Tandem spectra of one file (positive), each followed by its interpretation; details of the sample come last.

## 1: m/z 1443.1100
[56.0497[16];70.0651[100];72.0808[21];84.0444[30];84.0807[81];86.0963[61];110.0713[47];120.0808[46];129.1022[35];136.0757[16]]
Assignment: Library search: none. Formula: undetermined. By mass alone: 136.0757 C8H10NO+, 129.1022 C6H13N2O+, 120.0808 C8H10N+, 110.0713 C5H8N3+, 86.0963 C5H12N+, 84.0807 C5H10N+, 84.0444 C4H6NO+, 72.0808 C4H10N+, 70.0651 C4H8N+, 56.0497 C3H6N+. RT = 5.1 min

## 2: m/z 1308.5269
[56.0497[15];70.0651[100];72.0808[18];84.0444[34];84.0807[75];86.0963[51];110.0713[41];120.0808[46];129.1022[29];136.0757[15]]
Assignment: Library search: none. Formula: undetermined. By mass alone: 136.0757 C8H10NO+, 129.1022 C6H13N2O+, 120.0808 C8H10N+, 110.0713 C5H8N3+, 86.0963 C5H12N+, 84.0807 C5H10N+, 84.0444 C4H6NO+, 72.0808 C4H10N+, 70.0651 C4H8N+, 56.0497 C3H6N+. RT = 5.0 min

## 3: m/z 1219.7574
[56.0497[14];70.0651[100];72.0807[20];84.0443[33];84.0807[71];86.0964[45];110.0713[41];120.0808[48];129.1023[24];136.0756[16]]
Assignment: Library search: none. Formula: undetermined. By mass alone: 136.0756 C8H10NO+, 129.1023 C6H13N2O+, 120.0808 C8H10N+, 110.0713 C5H8N3+, 86.0964 C5H12N+, 84.0807 C5H10N+, 84.0443 C4H6NO+, 72.0807 C4H10N+, 70.0651 C4H8N+, 56.0497 C3H6N+. RT = 5.0 min

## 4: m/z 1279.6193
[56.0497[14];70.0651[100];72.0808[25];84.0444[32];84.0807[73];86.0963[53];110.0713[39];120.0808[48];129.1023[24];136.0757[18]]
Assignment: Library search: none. Formula: undetermined. By mass alone: 136.0757 C8H10NO+, 129.1023 C6H13N2O+, 120.0808 C8H10N+, 110.0713 C5H8N3+, 86.0963 C5H12N+, 84.0807 C5H10N+, 84.0444 C4H6NO+, 72.0808 C4H10N+, 70.0651 C4H8N+, 56.0497 C3H6N+. RT = 5.0 min

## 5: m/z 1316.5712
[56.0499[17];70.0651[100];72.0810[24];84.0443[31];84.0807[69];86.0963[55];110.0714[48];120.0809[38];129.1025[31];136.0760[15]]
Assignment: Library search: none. Formula: undetermined. By mass alone: 136.0760 C8H10NO+, 129.1025 C6H13N2O+, 120.0809 C8H10N+, 110.0714 C5H8N3+, 86.0963 C5H12N+, 84.0807 C5H10N+, 84.0443 C4H6NO+, 72.0810 C4H10N+, 70.0651 C4H8N+, 56.0499 C3H6N+. RT = 5.0 min

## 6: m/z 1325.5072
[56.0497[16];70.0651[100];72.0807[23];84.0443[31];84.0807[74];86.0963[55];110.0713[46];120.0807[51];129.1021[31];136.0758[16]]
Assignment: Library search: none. Formula: undetermined. By mass alone: 136.0758 C8H10NO+, 129.1021 C6H13N2O+, 120.0807 C8H10N+, 110.0713 C5H8N3+, 86.0963 C5H12N+, 84.0807 C5H10N+, 84.0443 C4H6NO+, 72.0807 C4H10N+, 70.0651 C4H8N+, 56.0497 C3H6N+. RT = 5.0 min

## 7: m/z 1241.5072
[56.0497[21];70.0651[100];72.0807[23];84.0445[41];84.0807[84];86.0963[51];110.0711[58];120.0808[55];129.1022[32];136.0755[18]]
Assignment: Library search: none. Formula: undetermined. By mass alone: 136.0755 C8H10NO+, 129.1022 C6H13N2O+, 120.0808 C8H10N+, 110.0711 C5H8N3+, 86.0963 C5H12N+, 84.0807 C5H10N+, 84.0445 C4H6NO+, 72.0807 C4H10N+, 70.0651 C4H8N+, 56.0497 C3H6N+. RT = 5.0 min

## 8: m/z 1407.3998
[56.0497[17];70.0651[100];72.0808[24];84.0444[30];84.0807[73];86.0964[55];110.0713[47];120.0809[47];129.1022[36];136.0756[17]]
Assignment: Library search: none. Formula: undetermined. By mass alone: 136.0756 C8H10NO+, 129.1022 C6H13N2O+, 120.0809 C8H10N+, 110.0713 C5H8N3+, 86.0964 C5H12N+, 84.0807 C5H10N+, 84.0444 C4H6NO+, 72.0808 C4H10N+, 70.0651 C4H8N+, 56.0497 C3H6N+. RT = 5.0 min

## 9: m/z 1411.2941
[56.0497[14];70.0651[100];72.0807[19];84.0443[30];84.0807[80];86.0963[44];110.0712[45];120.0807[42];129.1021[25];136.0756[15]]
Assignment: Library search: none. Formula: undetermined. By mass alone: 136.0756 C8H10NO+, 129.1021 C6H13N2O+, 120.0807 C8H10N+, 110.0712 C5H8N3+, 86.0963 C5H12N+, 84.0807 C5H10N+, 84.0443 C4H6NO+, 72.0807 C4H10N+, 70.0651 C4H8N+, 56.0497 C3H6N+. RT = 5.0 min

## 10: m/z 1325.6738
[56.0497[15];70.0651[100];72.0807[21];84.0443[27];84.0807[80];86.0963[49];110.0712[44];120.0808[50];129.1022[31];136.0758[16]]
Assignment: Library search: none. Formula: undetermined. By mass alone: 136.0758 C8H10NO+, 129.1022 C6H13N2O+, 120.0808 C8H10N+, 110.0712 C5H8N3+, 86.0963 C5H12N+, 84.0807 C5H10N+, 84.0443 C4H6NO+, 72.0807 C4H10N+, 70.0651 C4H8N+, 56.0497 C3H6N+. RT = 5.0 min

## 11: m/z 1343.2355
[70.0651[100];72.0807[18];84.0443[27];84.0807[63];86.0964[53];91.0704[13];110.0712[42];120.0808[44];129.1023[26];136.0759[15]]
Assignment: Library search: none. Formula: undetermined. By mass alone: 136.0759 C8H10NO+, 129.1023 C6H13N2O+, 120.0808 C8H10N+, 110.0712 C5H8N3+, 86.0964 C5H12N+, 84.0807 C5H10N+, 84.0443 C4H6NO+, 72.0807 C4H10N+, 70.0651 C4H8N+. RT = 5.0 min

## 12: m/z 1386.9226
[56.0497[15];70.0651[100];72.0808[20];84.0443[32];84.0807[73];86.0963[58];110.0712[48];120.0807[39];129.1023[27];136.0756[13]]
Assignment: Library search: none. Formula: undetermined. By mass alone: 136.0756 C8H10NO+, 129.1023 C6H13N2O+, 120.0807 C8H10N+, 110.0712 C5H8N3+, 86.0963 C5H12N+, 84.0807 C5H10N+, 84.0443 C4H6NO+, 72.0808 C4H10N+, 70.0651 C4H8N+, 56.0497 C3H6N+. RT = 5.0 min

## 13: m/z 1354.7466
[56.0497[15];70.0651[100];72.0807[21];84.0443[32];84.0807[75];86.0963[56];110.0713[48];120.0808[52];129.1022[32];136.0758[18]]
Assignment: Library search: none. Formula: undetermined. By mass alone: 136.0758 C8H10NO+, 129.1022 C6H13N2O+, 120.0808 C8H10N+, 110.0713 C5H8N3+, 86.0963 C5H12N+, 84.0807 C5H10N+, 84.0443 C4H6NO+, 72.0807 C4H10N+, 70.0651 C4H8N+, 56.0497 C3H6N+. RT = 5.0 min

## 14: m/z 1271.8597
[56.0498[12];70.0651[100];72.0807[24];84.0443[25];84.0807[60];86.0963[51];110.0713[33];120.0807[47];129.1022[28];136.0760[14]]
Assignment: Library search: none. Formula: undetermined. By mass alone: 136.0760 C8H10NO+, 129.1022 C6H13N2O+, 120.0807 C8H10N+, 110.0713 C5H8N3+, 86.0963 C5H12N+, 84.0807 C5H10N+, 84.0443 C4H6NO+, 72.0807 C4H10N+, 70.0651 C4H8N+, 56.0498 C3H6N+. RT = 5.0 min

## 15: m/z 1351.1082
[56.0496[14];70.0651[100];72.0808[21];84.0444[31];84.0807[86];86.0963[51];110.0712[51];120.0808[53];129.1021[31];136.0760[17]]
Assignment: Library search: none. Formula: undetermined. By mass alone: 136.0760 C8H10NO+, 129.1021 C6H13N2O+, 120.0808 C8H10N+, 110.0712 C5H8N3+, 86.0963 C5H12N+, 84.0807 C5H10N+, 84.0444 C4H6NO+, 72.0808 C4H10N+, 70.0651 C4H8N+, 56.0496 C3H6N+. RT = 5.0 min

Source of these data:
Species: Mus musculus
Instrument: Q Exactive
Extract: 70% methanol
Material: blood serum
Study: BAAT knockout mouse metabolome
Tags: Mouse, bile acid, BAAT
